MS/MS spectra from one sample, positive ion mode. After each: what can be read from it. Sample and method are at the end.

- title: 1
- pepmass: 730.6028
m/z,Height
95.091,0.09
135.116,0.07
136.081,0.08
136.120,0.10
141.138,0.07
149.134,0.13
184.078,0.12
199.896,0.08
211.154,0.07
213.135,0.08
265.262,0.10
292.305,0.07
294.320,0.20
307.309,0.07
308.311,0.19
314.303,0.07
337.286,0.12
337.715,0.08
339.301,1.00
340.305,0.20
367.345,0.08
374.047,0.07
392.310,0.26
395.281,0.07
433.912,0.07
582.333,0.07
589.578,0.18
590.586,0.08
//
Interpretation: Low-mass fragments fit 141.138 C8H17N2+, 135.116 C10H15+. Observed at 675 s.

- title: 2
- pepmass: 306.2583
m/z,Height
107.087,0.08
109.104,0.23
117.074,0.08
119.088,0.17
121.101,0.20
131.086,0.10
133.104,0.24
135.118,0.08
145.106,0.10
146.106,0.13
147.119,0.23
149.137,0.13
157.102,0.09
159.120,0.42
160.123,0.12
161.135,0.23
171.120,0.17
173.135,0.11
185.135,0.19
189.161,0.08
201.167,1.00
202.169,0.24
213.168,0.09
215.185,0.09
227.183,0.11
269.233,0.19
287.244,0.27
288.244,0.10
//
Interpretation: Unassigned. Observed at 875 s.

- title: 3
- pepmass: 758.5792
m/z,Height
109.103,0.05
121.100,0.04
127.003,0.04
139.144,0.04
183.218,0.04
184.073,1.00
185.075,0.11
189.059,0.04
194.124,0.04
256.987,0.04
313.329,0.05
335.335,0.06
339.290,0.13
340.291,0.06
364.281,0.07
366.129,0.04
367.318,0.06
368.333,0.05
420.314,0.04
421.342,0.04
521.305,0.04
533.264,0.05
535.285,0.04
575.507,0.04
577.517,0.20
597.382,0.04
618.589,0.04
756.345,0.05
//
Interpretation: A weak lead: SM 36:4;O3, C41H77N2O7P, [M+NH4]+. Estimated probability 0.57. Observed at 429 s.
Peak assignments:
  m/z 121.100 C9H13+
  m/z 127.003 C5H3O4+
  m/z 367.318 C23H43O3+
  m/z 368.333 C26H42N+

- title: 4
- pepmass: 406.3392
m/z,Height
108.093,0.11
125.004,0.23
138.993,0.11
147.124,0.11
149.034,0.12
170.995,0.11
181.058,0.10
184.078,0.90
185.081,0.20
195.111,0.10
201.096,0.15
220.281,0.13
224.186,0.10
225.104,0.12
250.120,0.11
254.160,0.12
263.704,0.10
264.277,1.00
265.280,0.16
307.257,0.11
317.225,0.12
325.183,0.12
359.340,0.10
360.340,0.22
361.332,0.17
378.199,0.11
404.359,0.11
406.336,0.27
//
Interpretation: Low-mass fragments fit 147.124 C5H15N4O+. Observed at 414 s.

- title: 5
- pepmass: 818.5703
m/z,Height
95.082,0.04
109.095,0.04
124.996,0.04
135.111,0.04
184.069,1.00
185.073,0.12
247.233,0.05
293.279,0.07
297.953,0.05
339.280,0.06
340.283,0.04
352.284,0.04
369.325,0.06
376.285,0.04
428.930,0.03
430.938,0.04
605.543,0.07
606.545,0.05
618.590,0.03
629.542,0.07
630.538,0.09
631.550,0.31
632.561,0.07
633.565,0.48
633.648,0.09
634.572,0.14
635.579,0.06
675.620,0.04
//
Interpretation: Best ion formula, uncertain: C47H81NO8P+. Observed at 197 s.

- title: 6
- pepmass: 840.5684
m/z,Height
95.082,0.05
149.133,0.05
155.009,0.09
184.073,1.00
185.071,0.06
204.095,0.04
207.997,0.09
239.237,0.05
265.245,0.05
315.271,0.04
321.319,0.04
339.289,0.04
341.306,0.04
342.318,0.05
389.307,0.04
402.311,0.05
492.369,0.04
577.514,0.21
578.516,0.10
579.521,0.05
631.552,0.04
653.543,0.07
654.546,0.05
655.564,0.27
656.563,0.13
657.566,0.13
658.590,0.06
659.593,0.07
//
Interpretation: C46H83NO10P+; most likely C46H82NO10P as [M+H]+. No structure assigned. Class: Glycerophospholipids. Estimated probability 0.74. Observed at 409 s.
Peak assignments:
  m/z 149.133 C11H17+
  m/z 155.009 C3H8O5P+
  m/z 184.073 C5H15NO4P+
  m/z 239.237 C16H31O+
  m/z 339.289 C21H39O3+
  m/z 655.564 C43H75O4+
  m/z 656.563 C42H74NO4+
  m/z 657.566 C39H77O7+
  m/z 659.593 C43H79O4+

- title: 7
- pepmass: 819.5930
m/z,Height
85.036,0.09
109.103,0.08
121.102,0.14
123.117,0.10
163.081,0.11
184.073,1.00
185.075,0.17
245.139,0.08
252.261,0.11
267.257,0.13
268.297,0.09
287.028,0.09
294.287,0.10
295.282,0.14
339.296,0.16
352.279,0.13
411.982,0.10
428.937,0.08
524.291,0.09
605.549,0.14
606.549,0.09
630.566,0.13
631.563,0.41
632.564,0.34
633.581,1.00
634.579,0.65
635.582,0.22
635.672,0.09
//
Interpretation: A weak lead: PS 38:1, C44H84NO10P, [M+H]+. The selected precursor is its M+1 isotope peak. Estimated probability 0.61. Observed at 209 s.

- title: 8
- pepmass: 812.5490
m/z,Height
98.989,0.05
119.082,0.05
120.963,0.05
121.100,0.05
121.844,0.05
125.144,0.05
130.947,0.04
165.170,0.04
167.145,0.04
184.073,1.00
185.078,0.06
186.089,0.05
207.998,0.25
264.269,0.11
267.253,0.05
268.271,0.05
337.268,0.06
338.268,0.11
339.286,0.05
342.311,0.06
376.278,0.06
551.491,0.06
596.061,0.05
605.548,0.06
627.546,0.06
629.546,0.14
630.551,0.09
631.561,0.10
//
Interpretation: Best ion formula, uncertain: C44H79NO10P+. A better scan would help confirm this. Estimated probability 0.77. Observed at 701 s.
Peak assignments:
  m/z 121.100 C9H13+
  m/z 184.073 C5H15NO4P+
  m/z 186.089 C5H17NO4P+
  m/z 264.269 C18H34N+
  m/z 338.268 C20H36NO3+
  m/z 339.286 C21H39O3+
  m/z 605.548 C39H73O4+
  m/z 627.546 C38H76O4P+
  m/z 629.546 C41H73O4+

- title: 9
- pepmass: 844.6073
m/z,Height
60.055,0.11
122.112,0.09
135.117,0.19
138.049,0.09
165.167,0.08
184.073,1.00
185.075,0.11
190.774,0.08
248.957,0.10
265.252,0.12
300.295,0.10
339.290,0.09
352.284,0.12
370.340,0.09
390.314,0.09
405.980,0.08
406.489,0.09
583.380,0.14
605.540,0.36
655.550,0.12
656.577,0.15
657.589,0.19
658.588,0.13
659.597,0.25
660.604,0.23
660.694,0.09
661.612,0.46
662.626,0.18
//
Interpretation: Likely the lipid PS 40:2 (C46H86NO10P, [M+H]+). Estimated probability 0.74. Observed at 453 s.
Peak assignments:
  m/z 135.117 C10H15+
  m/z 184.073 C5H15NO4P+
  m/z 265.252 C18H33O+
  m/z 339.290 C21H39O3+
  m/z 352.284 C21H38NO3+
  m/z 655.550 C39H75O7+
  m/z 657.589 C40H82O4P+
  m/z 658.588 C39H81NO4P+
  m/z 659.597 C43H79O4+
  m/z 660.604 C39H83NO4P+
  m/z 661.612 C43H81O4+

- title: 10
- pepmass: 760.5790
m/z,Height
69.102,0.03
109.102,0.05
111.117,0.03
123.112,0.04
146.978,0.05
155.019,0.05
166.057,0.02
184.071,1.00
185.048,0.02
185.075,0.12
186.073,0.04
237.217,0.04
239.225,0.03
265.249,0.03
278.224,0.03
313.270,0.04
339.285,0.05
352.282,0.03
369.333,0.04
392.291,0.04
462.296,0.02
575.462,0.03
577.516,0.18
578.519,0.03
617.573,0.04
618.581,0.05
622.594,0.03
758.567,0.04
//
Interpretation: Likely the lipid PC 34:1 (C42H82NO8P, [M+H]+). Estimated probability 0.74. Observed at 188 s.
Peak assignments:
  m/z 184.071 C5H15NO4P+
  m/z 369.333 C23H45O3+
  m/z 577.516 C37H69O4+
  m/z 618.581 C40H76NO3+

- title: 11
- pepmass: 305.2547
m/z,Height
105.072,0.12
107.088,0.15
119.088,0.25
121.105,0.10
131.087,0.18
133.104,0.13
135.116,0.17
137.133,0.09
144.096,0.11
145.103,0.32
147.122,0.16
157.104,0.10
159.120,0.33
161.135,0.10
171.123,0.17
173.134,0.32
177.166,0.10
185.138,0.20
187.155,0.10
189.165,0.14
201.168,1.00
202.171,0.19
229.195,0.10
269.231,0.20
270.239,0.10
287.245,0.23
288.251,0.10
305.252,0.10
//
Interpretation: Neutral losses: H2O to 287.245. Low-mass fragments fit 137.133 C10H17+. Observed at 877 s.

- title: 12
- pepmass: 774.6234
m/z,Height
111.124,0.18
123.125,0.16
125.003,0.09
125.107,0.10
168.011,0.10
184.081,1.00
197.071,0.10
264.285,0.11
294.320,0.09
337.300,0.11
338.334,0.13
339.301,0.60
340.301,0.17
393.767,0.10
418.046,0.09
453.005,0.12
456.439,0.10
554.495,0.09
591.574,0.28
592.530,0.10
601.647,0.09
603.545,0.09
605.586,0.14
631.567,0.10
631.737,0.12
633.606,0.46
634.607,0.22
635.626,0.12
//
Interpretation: Neutral losses: C2H8NO4P to 633.606. Low-mass fragments fit 125.107 C7H13N2+. Observed at 437 s.

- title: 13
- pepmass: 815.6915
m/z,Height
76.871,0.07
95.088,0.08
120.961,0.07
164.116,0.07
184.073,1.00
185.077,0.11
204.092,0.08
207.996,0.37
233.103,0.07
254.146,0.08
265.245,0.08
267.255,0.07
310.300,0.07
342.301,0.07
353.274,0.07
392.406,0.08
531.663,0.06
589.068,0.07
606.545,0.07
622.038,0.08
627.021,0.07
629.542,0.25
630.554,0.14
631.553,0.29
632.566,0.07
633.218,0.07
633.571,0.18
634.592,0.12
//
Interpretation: A weak lead: SM 42:1;O2, C47H95N2O6P, [M+H]+. A better scan would help confirm this. Estimated probability 0.68. Observed at 851 s.
Peak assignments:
  m/z 184.073 C5H15NO4P+
  m/z 342.301 C20H40NO3+
  m/z 630.554 C37H77NO4P+
  m/z 631.553 C36H76N2O4P+

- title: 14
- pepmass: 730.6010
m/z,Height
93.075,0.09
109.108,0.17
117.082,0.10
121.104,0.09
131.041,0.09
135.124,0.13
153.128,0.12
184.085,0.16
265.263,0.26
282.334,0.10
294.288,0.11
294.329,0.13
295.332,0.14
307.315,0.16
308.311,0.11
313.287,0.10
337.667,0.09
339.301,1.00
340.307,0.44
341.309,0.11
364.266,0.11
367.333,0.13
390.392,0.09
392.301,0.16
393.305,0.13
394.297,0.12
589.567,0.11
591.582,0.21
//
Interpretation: Low-mass fragments fit 153.128 C10H17O+. Observed at 639 s.

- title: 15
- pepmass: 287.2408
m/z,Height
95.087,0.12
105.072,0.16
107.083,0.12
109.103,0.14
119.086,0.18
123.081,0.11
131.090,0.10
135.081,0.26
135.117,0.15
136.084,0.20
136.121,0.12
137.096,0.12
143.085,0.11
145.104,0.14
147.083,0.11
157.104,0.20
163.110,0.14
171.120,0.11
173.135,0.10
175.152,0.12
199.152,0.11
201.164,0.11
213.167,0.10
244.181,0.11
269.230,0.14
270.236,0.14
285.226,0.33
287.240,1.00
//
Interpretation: Neutral losses: H2O to 269.230. Tentative formulas, best first: C17H35OS+ (score 0.12, explains 67%). Observed at 411 s.

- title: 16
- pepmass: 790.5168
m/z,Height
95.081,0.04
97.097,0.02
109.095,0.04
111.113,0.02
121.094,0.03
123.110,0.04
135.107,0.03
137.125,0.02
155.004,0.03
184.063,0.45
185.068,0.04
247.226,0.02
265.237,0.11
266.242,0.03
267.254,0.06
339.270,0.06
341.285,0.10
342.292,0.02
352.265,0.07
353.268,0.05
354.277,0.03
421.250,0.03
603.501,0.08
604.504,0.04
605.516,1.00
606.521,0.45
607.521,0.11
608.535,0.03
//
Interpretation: C41H77NO11P+; most likely C41H76NO11P as [M+H]+. No structure assigned. Estimated probability 0.75. Observed at 152 s.
Peak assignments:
  m/z 339.270 C24H35O+
  m/z 341.285 C24H37O+
  m/z 352.265 C24H34NO+
  m/z 353.268 C21H37O4+
  m/z 603.501 C38H67O5+
  m/z 604.504 C34H71NO5P+
  m/z 605.516 C38H69O5+

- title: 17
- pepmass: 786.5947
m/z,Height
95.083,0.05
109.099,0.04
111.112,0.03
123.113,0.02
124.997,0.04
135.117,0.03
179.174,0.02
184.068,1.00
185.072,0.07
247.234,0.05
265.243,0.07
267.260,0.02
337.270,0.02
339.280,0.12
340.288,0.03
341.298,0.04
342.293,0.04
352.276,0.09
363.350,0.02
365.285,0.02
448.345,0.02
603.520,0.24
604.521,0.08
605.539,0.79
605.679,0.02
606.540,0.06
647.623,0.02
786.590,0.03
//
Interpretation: Best ion formula, uncertain: C44H85NO8P+. Observed at 177 s.

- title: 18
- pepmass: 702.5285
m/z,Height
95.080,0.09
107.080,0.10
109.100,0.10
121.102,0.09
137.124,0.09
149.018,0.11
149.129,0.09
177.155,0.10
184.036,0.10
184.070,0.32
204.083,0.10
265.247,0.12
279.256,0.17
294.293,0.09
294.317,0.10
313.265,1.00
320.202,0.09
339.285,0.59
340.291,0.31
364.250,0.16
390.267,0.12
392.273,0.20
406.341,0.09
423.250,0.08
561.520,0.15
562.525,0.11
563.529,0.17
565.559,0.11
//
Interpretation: Low-mass fragments fit 121.102 C9H13+, 107.080 C3H11N2O2+. Observed at 176 s.

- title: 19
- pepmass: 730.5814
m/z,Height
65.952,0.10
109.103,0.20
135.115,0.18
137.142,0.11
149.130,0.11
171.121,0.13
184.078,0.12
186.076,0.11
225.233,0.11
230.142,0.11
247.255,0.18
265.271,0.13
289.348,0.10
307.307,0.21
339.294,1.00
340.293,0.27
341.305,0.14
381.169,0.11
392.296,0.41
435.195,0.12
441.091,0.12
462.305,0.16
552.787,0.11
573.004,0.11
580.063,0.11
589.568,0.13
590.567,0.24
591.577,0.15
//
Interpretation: Not annotated. Observed at 450 s.

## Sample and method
Instrument: maXis
Sample metadata: method: aqueous extract, maXis; run type: blank
Study: Human dataset
Tags: Human, Gastrointestinal tract
